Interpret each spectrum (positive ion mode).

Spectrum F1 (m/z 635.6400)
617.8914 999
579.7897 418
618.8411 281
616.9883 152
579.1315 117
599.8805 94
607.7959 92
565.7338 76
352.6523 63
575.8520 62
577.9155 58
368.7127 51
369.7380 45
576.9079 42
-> Best ion formula, uncertain: C41H83N2O2+. This ion alone may not settle the call. It comes off at 65.3 min.

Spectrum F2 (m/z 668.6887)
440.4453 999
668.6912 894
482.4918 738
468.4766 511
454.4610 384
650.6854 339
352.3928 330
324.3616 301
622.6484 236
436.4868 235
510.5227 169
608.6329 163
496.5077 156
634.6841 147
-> Best ion formula, uncertain: C43H90NO3+. Estimated probability 0.63. It comes off at 65.4 min.
Annotated peaks: 324.3616 C22H46N+ | 352.3928 C24H50N+ | 436.4868 C30H62N+ | 440.4453 C28H58NO2+ | 454.4610 C29H60NO2+ | 468.4766 C30H62NO2+ | 482.4918 C31H64NO2+ | 496.5077 C32H66NO2+ | 510.5227 C33H68NO2+ | 608.6329 C40H82NO2+ (loss of C3H8O) | 622.6484 C41H84NO2+ (loss of C2H6O) | 668.6912 precursor

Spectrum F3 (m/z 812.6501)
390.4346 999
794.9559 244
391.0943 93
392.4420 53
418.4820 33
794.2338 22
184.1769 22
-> The ion is C47H91NO7P+. A better scan would help confirm this. Much of the strong signal is not assigned to this ion. It comes off at 65.4 min.

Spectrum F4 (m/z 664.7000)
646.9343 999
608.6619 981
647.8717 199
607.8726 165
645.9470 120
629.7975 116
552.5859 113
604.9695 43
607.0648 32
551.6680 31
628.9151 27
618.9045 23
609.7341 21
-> Reads as inorganic or metal-containing ion. A better scan would help confirm this. Estimated probability 0.76. It comes off at 65.4 min.

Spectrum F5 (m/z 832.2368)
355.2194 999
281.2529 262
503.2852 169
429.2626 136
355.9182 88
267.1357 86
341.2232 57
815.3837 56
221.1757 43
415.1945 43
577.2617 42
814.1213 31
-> Reads as siloxane background ion. A better scan would help confirm this. Estimated probability 0.93. It comes off at 65.4 min.

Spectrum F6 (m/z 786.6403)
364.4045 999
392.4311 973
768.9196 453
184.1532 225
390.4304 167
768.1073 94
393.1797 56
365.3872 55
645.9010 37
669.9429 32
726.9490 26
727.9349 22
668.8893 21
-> The ion is C45H89NO7P+. A better scan would help confirm this. Much of the strong signal is not assigned to this ion. It comes off at 65.5 min.

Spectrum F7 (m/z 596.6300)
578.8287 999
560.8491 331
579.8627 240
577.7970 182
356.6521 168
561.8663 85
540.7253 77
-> Reads as inorganic or metal-containing ion. A better scan would help confirm this. Estimated probability 0.78. It comes off at 65.5 min.

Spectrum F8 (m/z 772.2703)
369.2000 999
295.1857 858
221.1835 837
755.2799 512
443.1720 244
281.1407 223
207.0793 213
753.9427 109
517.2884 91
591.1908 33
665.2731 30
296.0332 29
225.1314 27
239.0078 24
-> Reads as siloxane background ion. A better scan would help confirm this. Estimated probability 0.93. It comes off at 65.6 min.

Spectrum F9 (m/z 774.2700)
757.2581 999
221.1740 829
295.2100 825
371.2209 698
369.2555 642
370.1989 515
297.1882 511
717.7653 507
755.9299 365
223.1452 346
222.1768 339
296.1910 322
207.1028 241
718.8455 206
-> Reads as siloxane background ion. A better scan would help confirm this. Estimated probability 0.93. It comes off at 65.6 min.

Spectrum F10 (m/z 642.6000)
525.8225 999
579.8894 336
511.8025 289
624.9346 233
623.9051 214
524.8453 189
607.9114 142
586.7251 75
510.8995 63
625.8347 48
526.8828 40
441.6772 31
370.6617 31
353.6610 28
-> Best ion formula, uncertain: C39H80NO5+. Much of the strong signal is not assigned to this ion. It comes off at 65.6 min.

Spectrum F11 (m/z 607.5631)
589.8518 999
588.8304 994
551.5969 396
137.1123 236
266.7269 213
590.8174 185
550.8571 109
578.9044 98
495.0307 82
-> The ion is C39H75O4+. A better scan would help confirm this. It comes off at 65.6 min.

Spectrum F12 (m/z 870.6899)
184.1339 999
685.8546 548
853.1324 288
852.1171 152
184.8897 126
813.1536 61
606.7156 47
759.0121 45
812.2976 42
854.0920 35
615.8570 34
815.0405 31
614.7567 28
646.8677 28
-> Best ion formula, uncertain: C50H97NO8P+. A better scan would help confirm this. It comes off at 65.7 min.

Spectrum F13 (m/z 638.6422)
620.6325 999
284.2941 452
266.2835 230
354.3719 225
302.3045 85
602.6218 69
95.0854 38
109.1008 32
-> Likely the lipid Cer 41:0;O2 (C41H83NO3, [M+H]+). Estimated probability 0.82. It comes off at 65.8 min.
Annotated peaks: 266.2835 C18H36N+ | 284.2941 C18H38NO+ | 302.3045 C18H40NO2+ | 354.3719 C23H48NO+ | 602.6218 C41H80NO+ (loss of 2 H2O) | 620.6325 C41H82NO2+ (loss of H2O)

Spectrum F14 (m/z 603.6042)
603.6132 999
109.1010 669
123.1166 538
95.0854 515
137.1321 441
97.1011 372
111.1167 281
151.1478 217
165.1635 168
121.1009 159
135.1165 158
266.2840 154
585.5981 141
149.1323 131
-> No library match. Candidate ion formulas, none certain: C41H79O2+ (score 0.63, explains 92%). If C41H79O2+: fragments: 585.5981 C41H77O+, 165.1635 C12H21+, 151.1478 C11H19+, 149.1323 C11H17+, 137.1321 C10H17+, 135.1165 C10H15+, 123.1166 C9H15+, 121.1009 C9H13+, 111.1167 C8H15+, 109.1010 C8H13+, 97.1011 C7H13+, 95.0854 C7H11+. It comes off at 65.8 min.

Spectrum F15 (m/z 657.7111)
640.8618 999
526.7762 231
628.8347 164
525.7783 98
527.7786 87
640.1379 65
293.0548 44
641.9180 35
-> Reads as inorganic or metal-containing ion. A better scan would help confirm this. Estimated probability 0.77. It comes off at 65.8 min.

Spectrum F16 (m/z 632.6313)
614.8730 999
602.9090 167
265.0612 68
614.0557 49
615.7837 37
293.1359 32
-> The ion is C42H82NO2+. A better scan would help confirm this. Much of the strong signal is not assigned to this ion. It comes off at 65.9 min.

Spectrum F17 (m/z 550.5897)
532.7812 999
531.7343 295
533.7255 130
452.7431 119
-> Best ion formula, uncertain: C37H76NO+. It comes off at 65.9 min.

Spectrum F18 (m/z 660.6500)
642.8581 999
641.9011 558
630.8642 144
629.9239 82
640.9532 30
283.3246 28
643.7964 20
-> Reads as inorganic or metal-containing ion. Estimated probability 0.80. It comes off at 66.0 min.

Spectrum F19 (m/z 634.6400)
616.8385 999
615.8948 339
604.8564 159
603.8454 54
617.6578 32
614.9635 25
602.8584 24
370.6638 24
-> Best ion formula, uncertain: C42H82NO2+. What was isolated is the M+2 isotope of that ion. It comes off at 66.0 min.

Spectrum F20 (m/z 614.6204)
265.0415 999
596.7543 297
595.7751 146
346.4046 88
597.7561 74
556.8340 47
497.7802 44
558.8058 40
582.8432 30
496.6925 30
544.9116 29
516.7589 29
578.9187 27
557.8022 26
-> Best ion formula, uncertain: C42H80NO+. This ion alone may not settle the call. It comes off at 66.0 min.

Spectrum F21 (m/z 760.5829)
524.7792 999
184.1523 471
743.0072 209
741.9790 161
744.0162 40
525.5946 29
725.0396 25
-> Best ion formula, uncertain: C42H83NO8P+. Much of the strong signal is not assigned to this ion. It comes off at 66.0 min.

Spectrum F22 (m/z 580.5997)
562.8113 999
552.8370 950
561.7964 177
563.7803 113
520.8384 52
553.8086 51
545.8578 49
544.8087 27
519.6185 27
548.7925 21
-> The ion is C38H78NO2+. A better scan would help confirm this. It comes off at 66.0 min.

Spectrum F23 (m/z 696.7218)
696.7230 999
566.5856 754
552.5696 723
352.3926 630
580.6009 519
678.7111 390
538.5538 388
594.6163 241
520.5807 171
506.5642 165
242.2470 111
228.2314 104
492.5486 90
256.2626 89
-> Reads as inorganic or metal-containing ion. Estimated probability 0.80. It comes off at 66.1 min.

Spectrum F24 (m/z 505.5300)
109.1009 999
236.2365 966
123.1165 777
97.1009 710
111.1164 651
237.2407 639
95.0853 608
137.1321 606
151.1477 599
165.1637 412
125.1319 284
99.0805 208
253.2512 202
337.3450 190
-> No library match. No formula scored well. Small ions: 165.1637 C12H21+, 151.1477 C11H19+, 137.1321 C10H17+, 125.1319 C9H17+, 123.1165 C9H15+, 111.1164 C8H15+, 109.1009 C8H13+, 97.1009 C7H13+, 95.0853 C7H11+. It comes off at 66.1 min.

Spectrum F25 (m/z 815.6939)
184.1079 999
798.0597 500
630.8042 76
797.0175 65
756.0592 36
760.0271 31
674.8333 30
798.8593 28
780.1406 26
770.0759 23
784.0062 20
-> Best ion formula, uncertain: C47H96N2O6P+. A better scan would help confirm this. Estimated probability 0.77. It comes off at 66.1 min.
Annotated peaks: 184.1079 C6H19NO3P+

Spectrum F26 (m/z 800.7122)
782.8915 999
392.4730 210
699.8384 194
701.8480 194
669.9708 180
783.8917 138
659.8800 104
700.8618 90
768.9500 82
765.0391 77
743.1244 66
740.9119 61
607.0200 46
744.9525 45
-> Best ion formula, uncertain: C51H94NO5+. A better scan would help confirm this. Much of the strong signal is not assigned to this ion. It comes off at 66.2 min.

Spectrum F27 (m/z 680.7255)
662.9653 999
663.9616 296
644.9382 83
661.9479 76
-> Reads as inorganic or metal-containing ion. A better scan would help confirm this. Estimated probability 0.74. It comes off at 66.3 min.

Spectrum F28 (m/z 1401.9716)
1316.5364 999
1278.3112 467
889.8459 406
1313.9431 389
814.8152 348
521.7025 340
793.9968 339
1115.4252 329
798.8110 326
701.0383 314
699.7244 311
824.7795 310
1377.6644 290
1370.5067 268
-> Best ion formula, uncertain: C77H143O17P2+. This ion alone may not settle the call. Much of the strong signal is not assigned to this ion. It comes off at 66.3 min.

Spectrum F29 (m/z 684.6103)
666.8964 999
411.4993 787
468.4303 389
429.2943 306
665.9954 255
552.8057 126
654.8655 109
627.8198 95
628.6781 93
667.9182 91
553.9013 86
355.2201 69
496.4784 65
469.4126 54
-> Best ion formula, uncertain: C41H82NO6+. It comes off at 66.3 min.

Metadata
Organism or sample type: Homo sapiens
MS platform: LTQ Orbitrap Velos
Study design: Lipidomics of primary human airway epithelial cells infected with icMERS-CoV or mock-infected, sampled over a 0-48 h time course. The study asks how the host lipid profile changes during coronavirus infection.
Material: primary human airway epithelial cells
Treatment: icMERS-CoV infection
Time: 24 h
Method: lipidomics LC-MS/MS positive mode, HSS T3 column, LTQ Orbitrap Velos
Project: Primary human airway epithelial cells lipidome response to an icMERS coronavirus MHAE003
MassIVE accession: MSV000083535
